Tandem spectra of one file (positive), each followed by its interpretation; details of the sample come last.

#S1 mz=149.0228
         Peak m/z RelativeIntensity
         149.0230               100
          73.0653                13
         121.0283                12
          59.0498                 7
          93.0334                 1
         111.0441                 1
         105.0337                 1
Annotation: Ion formula C8H5O3+; adduct and structure open. This scan alone may not settle the call. It comes off at 13.9 min.

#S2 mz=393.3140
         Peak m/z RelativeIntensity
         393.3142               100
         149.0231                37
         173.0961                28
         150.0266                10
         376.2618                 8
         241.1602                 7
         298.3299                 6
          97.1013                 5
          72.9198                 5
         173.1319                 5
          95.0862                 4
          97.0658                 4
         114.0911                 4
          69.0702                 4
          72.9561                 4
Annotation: Ion formula probably C28H41O+. This scan alone may not settle the call. It comes off at 13.9 min.

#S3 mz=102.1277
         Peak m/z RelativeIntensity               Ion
         102.1279               100       precursor
          74.0970                12 C4H12N+ loss of C2H4
          58.0658                11 C3H8N+ loss of C3H8
          74.0605                 2
          60.0449                 2
          59.0734                 1
          72.0810                 1 C4H10N+ loss of C2H6
Annotation: C6H16N+; most likely C6H15N as [M+H]+. No structure assigned. It comes off at 13.9 min.
Ranked candidates for C6H15N [M+H]+: Triethylamine, CCN(CC)CC 44% | other 56%

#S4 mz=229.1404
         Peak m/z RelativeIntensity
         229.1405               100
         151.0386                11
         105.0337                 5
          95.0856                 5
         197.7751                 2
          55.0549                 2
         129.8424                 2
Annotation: Ion formula probably C10H22NaO4+. This ion alone may not settle the call. It comes off at 13.9 min.

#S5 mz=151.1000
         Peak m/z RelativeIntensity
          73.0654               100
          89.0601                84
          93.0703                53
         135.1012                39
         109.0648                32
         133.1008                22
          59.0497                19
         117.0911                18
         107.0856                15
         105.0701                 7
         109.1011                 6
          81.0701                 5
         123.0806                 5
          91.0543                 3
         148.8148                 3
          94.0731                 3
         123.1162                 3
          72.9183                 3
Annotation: Small ions: 109.1011 C8H13+, 109.0648 C7H9O+, 107.0856 C8H11+, 105.0701 C8H9+, 93.0703 C7H9+, 81.0701 C6H9+. Formula: undetermined. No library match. It comes off at 13.9 min.

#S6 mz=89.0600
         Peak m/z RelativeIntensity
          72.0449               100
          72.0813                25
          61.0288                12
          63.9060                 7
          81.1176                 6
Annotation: Neutral losses: C2H4 to 61.0288. Small ions: 61.0288 C2H5O2+. Formula: undetermined. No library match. It comes off at 13.9 min.

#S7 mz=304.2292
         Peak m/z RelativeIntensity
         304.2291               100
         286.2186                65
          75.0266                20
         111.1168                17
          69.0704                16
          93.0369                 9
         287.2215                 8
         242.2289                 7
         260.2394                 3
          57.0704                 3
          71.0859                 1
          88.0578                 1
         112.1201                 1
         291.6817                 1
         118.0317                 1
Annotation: Neutral losses: H2O to 286.2186. Tentative formulas, best first: C16H34NO2S+ (78% of fragment height). The first would be C16H33NO2S as [M+H]+. If C16H34NO2S+: fragments: 286.2186 C16H32NOS+, 260.2394 C15H34NS+, 111.1168 C8H15+, 93.0369 C3H9OS+, 75.0266 C3H7S+, 69.0704 C5H9+. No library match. It comes off at 13.9 min.

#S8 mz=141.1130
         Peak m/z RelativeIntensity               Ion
         141.1130               100       precursor
          85.0761                16 C4H9N2+ loss of C2H4N2
          95.0857                12
         112.0867                 7 C5H10N3+ loss of CH3N
          55.0548                 4 C4H7+ loss of C2H6N4
          58.0656                 4 C3H8N+ loss of C3H5N3
          71.0609                 3 C3H7N2+ loss of C3H6N2
          98.0712                 3 C4H8N3+ loss of C2H5N
          97.0652                 2
          88.0758                 2
         123.0804                 2
          57.0703                 2 C4H9+ loss of C2H4N4
          60.0452                 2
          88.8725                 2
Annotation: [M+H]+ of C6H12N4; best candidate, uncertain: Methenamine, C1N2CN3CN1CN(C2)C3. It comes off at 13.9 min.
Ranked candidates for C6H12N4 [M+H]+: Methenamine, C1N2CN3CN1CN(C2)C3 51% | 1,3,5,7-tetrazatricyclo[5.1.1.13,5]decane, C1N2CN1CN1CN(C1)C2 17% | 1,3,6,8-tetrazatricyclo[4.3.1.03,8]decane, C1CN2CN3CN1CN2C3 6% | other 26%

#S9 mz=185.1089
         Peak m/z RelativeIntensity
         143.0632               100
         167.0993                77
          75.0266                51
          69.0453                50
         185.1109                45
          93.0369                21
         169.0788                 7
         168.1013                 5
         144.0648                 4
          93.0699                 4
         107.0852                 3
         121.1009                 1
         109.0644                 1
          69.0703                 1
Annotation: Neutral losses: H2O to 167.0993, C3H6 to 143.0632. Formula: undetermined. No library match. It comes off at 14.0 min.

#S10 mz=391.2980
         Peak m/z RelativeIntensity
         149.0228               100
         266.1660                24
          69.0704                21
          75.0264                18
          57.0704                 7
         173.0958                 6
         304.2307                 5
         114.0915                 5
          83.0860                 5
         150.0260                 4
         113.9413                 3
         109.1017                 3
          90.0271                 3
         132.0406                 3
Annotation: Small ions: 69.0704 C5H9+, 57.0704 C4H9+. Formula: undetermined. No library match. It comes off at 14.0 min.

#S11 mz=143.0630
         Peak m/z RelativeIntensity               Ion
         143.0630               100       precursor
          69.0453                56 C3H5N2+ loss of C3H6S
          75.0266                25 C3H7S+ loss of C3H4N2
          55.0548                12 C4H7+ loss of C2H4N2S
          93.0368                12
          71.0496                11
          97.1014                10
         125.0962                 6
          83.0860                 5 C6H11+ loss of N2S
         107.0857                 5
          85.0650                 4
         125.0237                 4
          69.0702                 3 C5H9+ loss of CH2N2S
          97.0650                 3
         115.1406                 3
Annotation: C6H11N2S+; most likely C6H10N2S as [M+H]+. No structure assigned. This scan alone may not settle the call. It comes off at 14.0 min.
Ranked candidates for C6H10N2S [M+H]+: 3-imidazol-1-ylpropane-1-thiol, SCCCn1ccnc1 43% | 1-imidazol-1-ylpropane-2-thiol, CC(S)Cn1ccnc1 3% | other 54%

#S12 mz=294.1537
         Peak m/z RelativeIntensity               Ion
         157.0491               100 C7H9O4+ loss of C5H15NO3
         115.0391                19 C5H7O3+ loss of C7H17NO4
         129.0183                14 C5H5O4+ loss of C7H19NO3
         105.0183                 4
         291.6868                 4
         113.9405                 3
         171.1379                 3
         133.0490                 3
         262.8730                 3
         200.8684                 3
         119.0955                 2
Annotation: [M+NH4]+ of C12H20O7, probably Triethyl citrate, CCOC(=O)CC(O)(CC(=O)OCC)C(=O)OCC. It comes off at 14.0 min.
Ranked candidates for C12H20O7 [M+NH4]+: Triethyl citrate, CCOC(=O)CC(O)(CC(=O)OCC)C(=O)OCC 87% | other 13%

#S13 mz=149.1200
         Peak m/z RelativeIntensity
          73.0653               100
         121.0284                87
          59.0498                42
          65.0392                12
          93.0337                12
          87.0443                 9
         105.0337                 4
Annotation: Formula: undetermined. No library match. It comes off at 14.1 min.

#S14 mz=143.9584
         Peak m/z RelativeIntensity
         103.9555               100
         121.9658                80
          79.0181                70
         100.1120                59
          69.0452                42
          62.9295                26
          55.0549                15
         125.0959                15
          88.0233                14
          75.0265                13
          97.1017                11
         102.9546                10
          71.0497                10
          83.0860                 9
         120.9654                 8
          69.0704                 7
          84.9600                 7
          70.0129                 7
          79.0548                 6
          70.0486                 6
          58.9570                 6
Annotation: Reads as inorganic or metal-containing ion. This scan alone may not settle the call. It comes off at 14.1 min.

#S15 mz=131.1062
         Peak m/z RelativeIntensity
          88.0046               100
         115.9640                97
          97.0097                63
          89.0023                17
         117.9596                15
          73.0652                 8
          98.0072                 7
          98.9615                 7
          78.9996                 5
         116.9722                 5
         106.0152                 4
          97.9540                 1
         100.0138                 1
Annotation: Ion formula probably C7H15O2+. Possibly formed in the source. Some main peaks are unassigned, so the spectrum may be mixed. It comes off at 14.1 min.

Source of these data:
The study covers: Bacteria, Fungi
MS platform: Q Exactive Plus
Material: building material coupon swab
Setting: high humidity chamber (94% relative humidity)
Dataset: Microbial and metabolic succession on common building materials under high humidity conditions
Keywords: metabolomics, built environment
